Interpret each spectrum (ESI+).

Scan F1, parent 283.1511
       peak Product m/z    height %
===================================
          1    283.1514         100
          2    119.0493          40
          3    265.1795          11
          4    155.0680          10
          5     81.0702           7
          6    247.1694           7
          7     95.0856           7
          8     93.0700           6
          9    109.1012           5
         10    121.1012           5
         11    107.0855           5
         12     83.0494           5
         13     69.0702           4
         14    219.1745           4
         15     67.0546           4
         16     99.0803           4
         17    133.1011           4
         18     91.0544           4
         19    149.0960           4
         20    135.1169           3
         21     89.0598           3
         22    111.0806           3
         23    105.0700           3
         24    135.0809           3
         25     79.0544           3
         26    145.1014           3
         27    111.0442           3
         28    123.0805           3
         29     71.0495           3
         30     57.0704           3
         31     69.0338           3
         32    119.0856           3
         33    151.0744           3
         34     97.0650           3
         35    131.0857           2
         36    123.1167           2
Ion C13H24NaO5+, likely [M+Na]+ of C13H24O5; structure open. Another ion of the same compound would help confirm this. (p = 0.75). Eluted at 3.3 min.
Peak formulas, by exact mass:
m/z 283.1514 C13H24NaO5+ (precursor)
m/z 155.0680 C6H12NaO3+
m/z 149.0960 C10H13O+
m/z 145.1014 C11H13+
m/z 135.1169 C10H15+
m/z 135.0809 C9H11O+
m/z 133.1011 C10H13+
m/z 131.0857 C10H11+
m/z 123.1167 C9H15+
m/z 123.0805 C8H11O+
m/z 121.1012 C9H13+
m/z 119.0856 C9H11+
m/z 119.0493 C8H7O+
m/z 111.0806 C7H11O+
m/z 111.0442 C6H7O2+
m/z 109.1012 C8H13+
m/z 107.0855 C8H11+
m/z 105.0700 C8H9+
m/z 99.0803 C6H11O+
m/z 97.0650 C6H9O+
m/z 95.0856 C7H11+
m/z 93.0700 C7H9+
m/z 91.0544 C7H7+
m/z 89.0598 C4H9O2+
m/z 83.0494 C5H7O+
m/z 81.0702 C6H9+
m/z 79.0544 C6H7+
m/z 71.0495 C4H7O+
m/z 69.0702 C5H9+
m/z 69.0338 C4H5O+
m/z 67.0546 C5H7+
m/z 57.0704 C4H9+

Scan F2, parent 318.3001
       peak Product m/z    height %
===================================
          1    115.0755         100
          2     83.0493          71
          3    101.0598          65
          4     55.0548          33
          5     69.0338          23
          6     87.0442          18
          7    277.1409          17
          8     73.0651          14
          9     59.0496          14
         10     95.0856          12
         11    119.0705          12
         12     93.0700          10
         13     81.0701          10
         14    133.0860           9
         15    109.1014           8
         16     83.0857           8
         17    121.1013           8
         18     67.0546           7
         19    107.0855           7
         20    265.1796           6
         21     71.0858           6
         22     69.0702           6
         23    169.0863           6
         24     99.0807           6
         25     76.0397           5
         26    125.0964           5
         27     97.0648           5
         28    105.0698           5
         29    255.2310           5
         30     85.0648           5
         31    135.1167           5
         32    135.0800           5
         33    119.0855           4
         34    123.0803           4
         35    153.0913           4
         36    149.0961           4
Best ion formula, uncertain: C18H40NO3+. (p = 0.63). Eluted at 3.4 min.
Peak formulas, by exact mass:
m/z 255.2310 C16H31O2+ loss of C2H9NO
m/z 135.1167 C10H15+
m/z 125.0964 C8H13O+
m/z 123.0803 C8H11O+
m/z 121.1013 C9H13+
m/z 119.0855 C9H11+
m/z 119.0705 C5H11O3+
m/z 115.0755 C6H11O2+
m/z 109.1014 C8H13+
m/z 107.0855 C8H11+
m/z 105.0698 C8H9+
m/z 101.0598 C5H9O2+
m/z 99.0807 C6H11O+
m/z 97.0648 C6H9O+
m/z 95.0856 C7H11+
m/z 93.0700 C7H9+
m/z 87.0442 C4H7O2+
m/z 85.0648 C5H9O+
m/z 83.0857 C6H11+
m/z 83.0493 C5H7O+
m/z 81.0701 C6H9+
m/z 73.0651 C4H9O+
m/z 71.0858 C5H11+
m/z 69.0702 C5H9+
m/z 69.0338 C4H5O+
m/z 67.0546 C5H7+
m/z 59.0496 C3H7O+
m/z 55.0548 C4H7+

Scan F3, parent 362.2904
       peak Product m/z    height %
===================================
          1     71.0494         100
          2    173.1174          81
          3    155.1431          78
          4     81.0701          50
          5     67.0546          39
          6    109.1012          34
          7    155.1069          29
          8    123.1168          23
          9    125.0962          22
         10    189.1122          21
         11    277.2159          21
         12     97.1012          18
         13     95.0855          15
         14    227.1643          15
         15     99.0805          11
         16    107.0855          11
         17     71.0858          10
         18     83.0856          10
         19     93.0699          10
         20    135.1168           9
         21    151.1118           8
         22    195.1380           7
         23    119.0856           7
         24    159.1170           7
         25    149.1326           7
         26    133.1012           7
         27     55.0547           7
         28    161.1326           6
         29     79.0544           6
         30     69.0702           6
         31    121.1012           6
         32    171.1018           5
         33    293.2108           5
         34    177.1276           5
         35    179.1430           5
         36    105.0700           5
Tentatively the lipid FA 19:1;O3 (C19H36O5, [M+NH4]+). (p = 0.65). Eluted at 3.4 min.
Peak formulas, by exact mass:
m/z 277.2159 C18H29O2+ loss of CH11NO3
m/z 195.1380 C12H19O2+
m/z 189.1122 C9H17O4+
m/z 179.1430 C12H19O+
m/z 177.1276 C12H17O+
m/z 173.1174 C9H17O3+
m/z 171.1018 C9H15O3+
m/z 161.1326 C12H17+
m/z 159.1170 C12H15+
m/z 155.1431 C10H19O+
m/z 155.1069 C9H15O2+
m/z 151.1118 C10H15O+
m/z 149.1326 C11H17+
m/z 135.1168 C10H15+
m/z 133.1012 C10H13+
m/z 125.0962 C8H13O+
m/z 123.1168 C9H15+
m/z 121.1012 C9H13+
m/z 119.0856 C9H11+
m/z 109.1012 C8H13+
m/z 107.0855 C8H11+
m/z 105.0700 C8H9+
m/z 99.0805 C6H11O+
m/z 97.1012 C7H13+
m/z 95.0855 C7H11+
m/z 93.0699 C7H9+
m/z 83.0856 C6H11+
m/z 81.0701 C6H9+
m/z 79.0544 C6H7+
m/z 71.0858 C5H11+
m/z 71.0494 C4H7O+
m/z 69.0702 C5H9+
m/z 67.0546 C5H7+
m/z 55.0547 C4H7+

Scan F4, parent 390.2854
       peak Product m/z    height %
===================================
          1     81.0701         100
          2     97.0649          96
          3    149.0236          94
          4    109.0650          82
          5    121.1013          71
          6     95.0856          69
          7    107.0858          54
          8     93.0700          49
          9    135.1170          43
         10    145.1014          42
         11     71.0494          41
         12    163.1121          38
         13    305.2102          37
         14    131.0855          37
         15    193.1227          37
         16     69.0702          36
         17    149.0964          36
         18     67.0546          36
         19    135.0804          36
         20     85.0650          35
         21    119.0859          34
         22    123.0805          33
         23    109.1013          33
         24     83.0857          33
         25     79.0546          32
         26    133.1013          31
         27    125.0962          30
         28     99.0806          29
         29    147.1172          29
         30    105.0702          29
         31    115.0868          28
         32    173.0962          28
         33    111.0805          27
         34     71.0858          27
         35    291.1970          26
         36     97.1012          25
Ion C20H40NO6+, likely [M+NH4]+ of C20H36O6; structure open. (p = 0.86). Eluted at 3.4 min.
Peak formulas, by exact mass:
m/z 305.2102 C19H29O3+ loss of CH11NO3
m/z 291.1970 C18H27O3+ loss of C2H13NO3
m/z 193.1227 C12H17O2+
m/z 173.0962 C12H13O+
m/z 163.1121 C11H15O+
m/z 149.0964 C10H13O+
m/z 149.0236 C8H5O3+
m/z 147.1172 C11H15+
m/z 145.1014 C11H13+
m/z 135.1170 C10H15+
m/z 135.0804 C9H11O+
m/z 133.1013 C10H13+
m/z 131.0855 C10H11+
m/z 125.0962 C8H13O+
m/z 123.0805 C8H11O+
m/z 121.1013 C9H13+
m/z 119.0859 C9H11+
m/z 111.0805 C7H11O+
m/z 109.1013 C8H13+
m/z 109.0650 C7H9O+
m/z 107.0858 C8H11+
m/z 105.0702 C8H9+
m/z 99.0806 C6H11O+
m/z 97.1012 C7H13+
m/z 97.0649 C6H9O+
m/z 95.0856 C7H11+
m/z 93.0700 C7H9+
m/z 85.0650 C5H9O+
m/z 83.0857 C6H11+
m/z 81.0701 C6H9+
m/z 79.0546 C6H7+
m/z 71.0858 C5H11+
m/z 71.0494 C4H7O+
m/z 69.0702 C5H9+
m/z 67.0546 C5H7+

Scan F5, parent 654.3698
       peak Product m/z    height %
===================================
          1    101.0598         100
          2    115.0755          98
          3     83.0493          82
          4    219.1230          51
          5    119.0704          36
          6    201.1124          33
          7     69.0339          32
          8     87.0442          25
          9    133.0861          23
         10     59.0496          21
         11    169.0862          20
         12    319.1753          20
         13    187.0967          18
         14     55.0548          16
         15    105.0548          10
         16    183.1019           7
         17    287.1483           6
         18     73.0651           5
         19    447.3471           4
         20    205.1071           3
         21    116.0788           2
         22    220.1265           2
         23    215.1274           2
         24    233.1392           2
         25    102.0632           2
Ion C30H56NO14+, likely [2M+NH4]+ of C15H26O7; structure open. Another ion of the same compound would help confirm this. (p = 0.89). Eluted at 3.2 min.
Peak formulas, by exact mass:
m/z 319.1753 C15H27O7+
m/z 287.1483 C14H23O6+
m/z 219.1230 C10H19O5+
m/z 201.1124 C10H17O4+
m/z 187.0967 C9H15O4+
m/z 183.1019 C10H15O3+
m/z 169.0862 C9H13O3+
m/z 133.0861 C6H13O3+
m/z 119.0704 C5H11O3+
m/z 115.0755 C6H11O2+
m/z 105.0548 C4H9O3+
m/z 101.0598 C5H9O2+
m/z 87.0442 C4H7O2+
m/z 83.0493 C5H7O+
m/z 73.0651 C4H9O+
m/z 69.0339 C4H5O+
m/z 59.0496 C3H7O+
m/z 55.0548 C4H7+

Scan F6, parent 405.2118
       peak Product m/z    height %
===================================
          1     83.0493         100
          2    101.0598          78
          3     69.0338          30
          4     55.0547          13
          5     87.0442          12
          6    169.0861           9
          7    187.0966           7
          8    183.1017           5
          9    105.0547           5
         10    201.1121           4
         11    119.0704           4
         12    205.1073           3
Best ion formula, uncertain: C19H33O9+. (p = 0.51). Eluted at 3.3 min.
Peak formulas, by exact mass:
m/z 187.0966 C9H15O4+
m/z 183.1017 C10H15O3+
m/z 169.0861 C9H13O3+
m/z 105.0547 C4H9O3+
m/z 101.0598 C5H9O2+
m/z 87.0442 C4H7O2+
m/z 83.0493 C5H7O+
m/z 69.0338 C4H5O+
m/z 55.0547 C4H7+

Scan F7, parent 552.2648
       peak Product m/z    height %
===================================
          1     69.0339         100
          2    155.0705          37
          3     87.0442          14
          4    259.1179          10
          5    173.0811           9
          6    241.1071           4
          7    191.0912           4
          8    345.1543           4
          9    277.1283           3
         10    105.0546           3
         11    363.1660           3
[M+NH4]+ of C24H38O13, probably CC(O)CC(=O)OC(C)CC(=O)OC(C)CC(=O)OC(C)CC(=O)OC(C)CC(=O)OC(C)CC(=O)O. Likely class: Carboxylic acids and derivatives. (p = 0.79). Eluted at 3.3 min.
Peak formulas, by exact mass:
m/z 259.1179 C12H19O6+
m/z 241.1071 C12H17O5+
m/z 191.0912 C8H15O5+
m/z 173.0811 C8H13O4+
m/z 155.0705 C8H11O3+
m/z 87.0442 C4H7O2+
m/z 69.0339 C4H5O+
Possible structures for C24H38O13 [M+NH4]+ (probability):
CC(O)CC(=O)OC(C)CC(=O)OC(C)CC(=O)OC(C)CC(=O)OC(C)CC(=O)OC(C)CC(=O)O (79%)
something else (21%)

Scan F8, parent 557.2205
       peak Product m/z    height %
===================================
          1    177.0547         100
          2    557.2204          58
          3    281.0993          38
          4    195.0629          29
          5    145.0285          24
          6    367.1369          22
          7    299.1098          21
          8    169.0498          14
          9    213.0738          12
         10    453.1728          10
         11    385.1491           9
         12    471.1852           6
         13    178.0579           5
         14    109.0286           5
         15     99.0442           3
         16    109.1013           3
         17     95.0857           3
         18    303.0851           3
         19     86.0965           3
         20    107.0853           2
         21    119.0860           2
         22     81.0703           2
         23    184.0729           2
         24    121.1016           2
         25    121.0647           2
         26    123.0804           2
[M+Na]+ of C24H38O13, probably CC(O)CC(=O)OC(C)CC(=O)OC(C)CC(=O)OC(C)CC(=O)OC(C)CC(=O)OC(C)CC(=O)O. Likely class: Carboxylic acids and derivatives. This scan alone may not settle the call. (p = 0.74). Eluted at 3.3 min.
Peak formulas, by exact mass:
m/z 557.2204 C24H38NaO13+ (precursor)
m/z 453.1728 C20H30NaO10+
m/z 299.1098 C12H20NaO7+
m/z 281.0993 C12H18NaO6+
m/z 213.0738 C8H14NaO5+
m/z 195.0629 C8H12NaO4+
m/z 177.0547 C10H9O3+
m/z 169.0498 C8H9O4+
m/z 145.0285 C9H5O2+
m/z 109.0286 C6H5O2+
Possible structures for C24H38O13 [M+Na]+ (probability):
CC(O)CC(=O)OC(C)CC(=O)OC(C)CC(=O)OC(C)CC(=O)OC(C)CC(=O)OC(C)CC(=O)O (74%)
something else (26%)

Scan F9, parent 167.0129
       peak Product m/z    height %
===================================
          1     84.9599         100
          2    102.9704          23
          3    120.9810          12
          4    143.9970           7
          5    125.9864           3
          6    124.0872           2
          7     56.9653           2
Reads as inorganic or metal-containing ion. (p = 0.80). Eluted at 3.4 min.

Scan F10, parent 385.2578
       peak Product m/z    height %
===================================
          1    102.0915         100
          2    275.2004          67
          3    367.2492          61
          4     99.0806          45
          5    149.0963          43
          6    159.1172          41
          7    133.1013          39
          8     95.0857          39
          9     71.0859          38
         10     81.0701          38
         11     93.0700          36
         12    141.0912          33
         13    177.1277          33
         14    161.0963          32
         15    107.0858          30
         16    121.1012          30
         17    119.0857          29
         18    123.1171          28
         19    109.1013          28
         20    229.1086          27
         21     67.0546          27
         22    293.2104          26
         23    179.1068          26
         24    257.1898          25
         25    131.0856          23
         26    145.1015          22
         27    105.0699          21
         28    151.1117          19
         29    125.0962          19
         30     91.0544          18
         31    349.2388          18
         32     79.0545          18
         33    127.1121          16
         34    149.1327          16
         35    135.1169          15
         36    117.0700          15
Best ion formula, uncertain: C21H37O6+. (p = 0.89). Eluted at 3.2 min.
Peak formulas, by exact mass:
m/z 367.2492 C21H35O5+ loss of H2O
m/z 349.2388 C21H33O4+ loss of 2 H2O
m/z 293.2104 C18H29O3+ loss of C3H8O3
m/z 275.2004 C18H27O2+
m/z 257.1898 C18H25O+
m/z 229.1086 C11H17O5+
m/z 179.1068 C11H15O2+
m/z 177.1277 C12H17O+
m/z 161.0963 C11H13O+
m/z 159.1172 C12H15+
m/z 151.1117 C10H15O+
m/z 149.1327 C11H17+
m/z 149.0963 C10H13O+
m/z 145.1015 C11H13+
m/z 141.0912 C8H13O2+
m/z 135.1169 C10H15+
m/z 133.1013 C10H13+
m/z 131.0856 C10H11+
m/z 127.1121 C8H15O+
m/z 125.0962 C8H13O+
m/z 123.1171 C9H15+
m/z 121.1012 C9H13+
m/z 119.0857 C9H11+
m/z 117.0700 C9H9+
m/z 109.1013 C8H13+
m/z 107.0858 C8H11+
m/z 105.0699 C8H9+
m/z 99.0806 C6H11O+
m/z 95.0857 C7H11+
m/z 93.0700 C7H9+
m/z 91.0544 C7H7+
m/z 81.0701 C6H9+
m/z 79.0545 C6H7+
m/z 71.0859 C5H11+
m/z 67.0546 C5H7+

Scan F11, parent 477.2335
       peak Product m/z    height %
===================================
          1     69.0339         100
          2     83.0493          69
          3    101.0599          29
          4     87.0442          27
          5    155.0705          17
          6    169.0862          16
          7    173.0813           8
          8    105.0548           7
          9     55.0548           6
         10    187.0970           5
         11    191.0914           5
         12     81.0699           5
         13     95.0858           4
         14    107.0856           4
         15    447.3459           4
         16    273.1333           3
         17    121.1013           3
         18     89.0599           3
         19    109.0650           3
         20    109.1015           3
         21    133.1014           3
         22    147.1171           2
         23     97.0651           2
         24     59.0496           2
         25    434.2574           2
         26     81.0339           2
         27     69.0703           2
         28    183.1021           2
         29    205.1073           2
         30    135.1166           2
Ion C22H37O11+, likely [M+H]+ of C22H36O11; structure open. (p = 0.90). Eluted at 3.4 min.
Peak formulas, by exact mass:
m/z 191.0914 C8H15O5+
m/z 187.0970 C9H15O4+
m/z 173.0813 C8H13O4+
m/z 169.0862 C9H13O3+
m/z 155.0705 C8H11O3+
m/z 105.0548 C4H9O3+
m/z 101.0599 C5H9O2+
m/z 95.0858 C7H11+
m/z 87.0442 C4H7O2+
m/z 83.0493 C5H7O+
m/z 81.0699 C6H9+
m/z 69.0339 C4H5O+
m/z 55.0548 C4H7+

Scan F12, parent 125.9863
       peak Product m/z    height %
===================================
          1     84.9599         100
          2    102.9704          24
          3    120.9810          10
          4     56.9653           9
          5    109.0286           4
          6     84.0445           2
Likely calcium adduct ion: CaC3H4NO2+. (p = 0.65). Eluted at 3.4 min.

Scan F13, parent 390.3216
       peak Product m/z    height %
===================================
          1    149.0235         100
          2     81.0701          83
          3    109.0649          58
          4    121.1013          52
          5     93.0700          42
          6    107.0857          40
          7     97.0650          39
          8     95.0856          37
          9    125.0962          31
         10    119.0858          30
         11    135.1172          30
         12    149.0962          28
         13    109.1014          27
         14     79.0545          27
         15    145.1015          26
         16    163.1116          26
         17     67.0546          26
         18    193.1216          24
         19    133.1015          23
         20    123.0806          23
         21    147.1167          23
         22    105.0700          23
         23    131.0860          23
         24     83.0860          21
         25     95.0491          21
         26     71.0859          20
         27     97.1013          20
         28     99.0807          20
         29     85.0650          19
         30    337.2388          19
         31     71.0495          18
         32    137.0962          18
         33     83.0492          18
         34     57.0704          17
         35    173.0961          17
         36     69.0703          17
Ion C21H44NO5+, likely [M+NH4]+ of C21H40O5; structure open. (p = 0.75). Eluted at 3.4 min.
Peak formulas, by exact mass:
m/z 193.1216 C12H17O2+
m/z 173.0961 C12H13O+
m/z 163.1116 C11H15O+
m/z 149.0962 C10H13O+
m/z 147.1167 C11H15+
m/z 145.1015 C11H13+
m/z 137.0962 C9H13O+
m/z 135.1172 C10H15+
m/z 133.1015 C10H13+
m/z 131.0860 C10H11+
m/z 125.0962 C8H13O+
m/z 123.0806 C8H11O+
m/z 121.1013 C9H13+
m/z 119.0858 C9H11+
m/z 109.1014 C8H13+
m/z 109.0649 C7H9O+
m/z 107.0857 C8H11+
m/z 105.0700 C8H9+
m/z 99.0807 C6H11O+
m/z 97.1013 C7H13+
m/z 97.0650 C6H9O+
m/z 95.0856 C7H11+
m/z 95.0491 C6H7O+
m/z 93.0700 C7H9+
m/z 85.0650 C5H9O+
m/z 83.0860 C6H11+
m/z 83.0492 C5H7O+
m/z 81.0701 C6H9+
m/z 79.0545 C6H7+
m/z 71.0859 C5H11+
m/z 71.0495 C4H7O+
m/z 69.0703 C5H9+
m/z 67.0546 C5H7+
m/z 57.0704 C4H9+

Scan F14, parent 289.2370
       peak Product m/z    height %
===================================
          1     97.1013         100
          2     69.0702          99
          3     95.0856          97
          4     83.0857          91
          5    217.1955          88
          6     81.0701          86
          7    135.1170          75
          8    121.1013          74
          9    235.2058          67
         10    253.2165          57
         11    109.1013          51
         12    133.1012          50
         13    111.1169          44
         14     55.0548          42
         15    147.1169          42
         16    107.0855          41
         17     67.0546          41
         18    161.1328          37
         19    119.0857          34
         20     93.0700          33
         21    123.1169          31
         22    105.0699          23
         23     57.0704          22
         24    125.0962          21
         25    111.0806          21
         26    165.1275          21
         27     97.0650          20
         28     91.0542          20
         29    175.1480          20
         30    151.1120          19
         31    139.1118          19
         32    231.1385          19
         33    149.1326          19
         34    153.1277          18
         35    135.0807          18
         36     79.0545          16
Ion C16H33O4+, likely [M+H]+ of C16H32O4; structure open. Likely class: Fatty Acyls. (p = 1.00). Eluted at 3.2 min.
Peak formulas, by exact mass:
m/z 253.2165 C16H29O2+ loss of 2 H2O
m/z 235.2058 C16H27O+ loss of 3 H2O
m/z 217.1955 C16H25+ loss of H8O4
m/z 175.1480 C13H19+
m/z 153.1277 C10H17O+
m/z 151.1120 C10H15O+
m/z 149.1326 C11H17+
m/z 147.1169 C11H15+
m/z 139.1118 C9H15O+
m/z 135.1170 C10H15+
m/z 135.0807 C9H11O+
m/z 133.1012 C10H13+
m/z 125.0962 C8H13O+
m/z 123.1169 C9H15+
m/z 121.1013 C9H13+
m/z 119.0857 C9H11+
m/z 111.1169 C8H15+
m/z 111.0806 C7H11O+
m/z 109.1013 C8H13+
m/z 107.0855 C8H11+
m/z 105.0699 C8H9+
m/z 97.1013 C7H13+
m/z 97.0650 C6H9O+
m/z 95.0856 C7H11+
m/z 93.0700 C7H9+
m/z 91.0542 C7H7+
m/z 83.0857 C6H11+
m/z 81.0701 C6H9+
m/z 79.0545 C6H7+
m/z 69.0702 C5H9+
m/z 67.0546 C5H7+
m/z 57.0704 C4H9+
m/z 55.0548 C4H7+
Possible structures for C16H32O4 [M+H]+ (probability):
10,16-dihydroxyhexadecanoic acid, O=C(O)CCCCCCCCC(O)CCCCCCO (13%)
9,16-dihydroxy-palmitic acid, O=C(O)CCCCCCCC(O)CCCCCCCO (5%)
11,16-dihydroxyhexadecanoic acid, O=C(O)CCCCCCCCCC(O)CCCCCO (3%)
something else (79%)

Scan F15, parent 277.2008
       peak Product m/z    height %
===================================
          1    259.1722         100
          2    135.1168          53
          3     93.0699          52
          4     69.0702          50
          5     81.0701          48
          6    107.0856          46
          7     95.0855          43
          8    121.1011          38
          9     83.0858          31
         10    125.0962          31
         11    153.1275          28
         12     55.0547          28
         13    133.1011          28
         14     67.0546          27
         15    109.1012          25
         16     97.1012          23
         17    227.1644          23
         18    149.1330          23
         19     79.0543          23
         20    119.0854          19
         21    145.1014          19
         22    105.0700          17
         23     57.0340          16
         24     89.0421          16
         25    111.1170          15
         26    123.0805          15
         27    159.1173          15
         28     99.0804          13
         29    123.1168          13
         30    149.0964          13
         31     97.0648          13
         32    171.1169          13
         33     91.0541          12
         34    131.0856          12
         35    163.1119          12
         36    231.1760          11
Ion C14H29O5+, likely [M+H]+ of C14H28O5; structure open. (p = 0.97). Eluted at 3.2 min.
Peak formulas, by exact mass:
m/z 227.1644 C13H23O3+ loss of CH6O2
m/z 163.1119 C11H15O+
m/z 159.1173 C12H15+
m/z 149.1330 C11H17+
m/z 149.0964 C10H13O+
m/z 145.1014 C11H13+
m/z 135.1168 C10H15+
m/z 133.1011 C10H13+
m/z 131.0856 C10H11+
m/z 125.0962 C8H13O+
m/z 123.1168 C9H15+
m/z 123.0805 C8H11O+
m/z 121.1011 C9H13+
m/z 119.0854 C9H11+
m/z 111.1170 C8H15+
m/z 109.1012 C8H13+
m/z 107.0856 C8H11+
m/z 105.0700 C8H9+
m/z 99.0804 C6H11O+
m/z 97.1012 C7H13+
m/z 97.0648 C6H9O+
m/z 95.0855 C7H11+
m/z 93.0699 C7H9+
m/z 91.0541 C7H7+
m/z 83.0858 C6H11+
m/z 81.0701 C6H9+
m/z 79.0543 C6H7+
m/z 69.0702 C5H9+
m/z 67.0546 C5H7+
m/z 57.0340 C3H5O+
m/z 55.0547 C4H7+

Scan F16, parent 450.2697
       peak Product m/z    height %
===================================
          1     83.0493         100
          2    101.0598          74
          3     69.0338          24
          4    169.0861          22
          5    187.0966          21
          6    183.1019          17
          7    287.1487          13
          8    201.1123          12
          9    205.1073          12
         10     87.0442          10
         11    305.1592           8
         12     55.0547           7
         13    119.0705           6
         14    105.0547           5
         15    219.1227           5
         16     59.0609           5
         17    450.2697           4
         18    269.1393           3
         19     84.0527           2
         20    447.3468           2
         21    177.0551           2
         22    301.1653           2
Ion C21H40NO9+, likely [M+NH4]+ of C21H36O9; structure open. (p = 0.88). Eluted at 3.3 min.
Peak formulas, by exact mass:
m/z 450.2697 C21H40NO9+ (precursor)
m/z 305.1592 C14H25O7+
m/z 287.1487 C14H23O6+
m/z 219.1227 C10H19O5+
m/z 205.1073 C9H17O5+
m/z 201.1123 C10H17O4+
m/z 187.0966 C9H15O4+
m/z 183.1019 C10H15O3+
m/z 169.0861 C9H13O3+
m/z 119.0705 C5H11O3+
m/z 105.0547 C4H9O3+
m/z 101.0598 C5H9O2+
m/z 87.0442 C4H7O2+
m/z 83.0493 C5H7O+
m/z 69.0338 C4H5O+
m/z 55.0547 C4H7+

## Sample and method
Source given for the study: environmental samples
Mass spectrometer: Q Exactive
Preparation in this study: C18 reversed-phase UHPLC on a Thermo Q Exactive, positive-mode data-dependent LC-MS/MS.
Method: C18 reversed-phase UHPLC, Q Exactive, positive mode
Title: EMP 500 Metabolomics
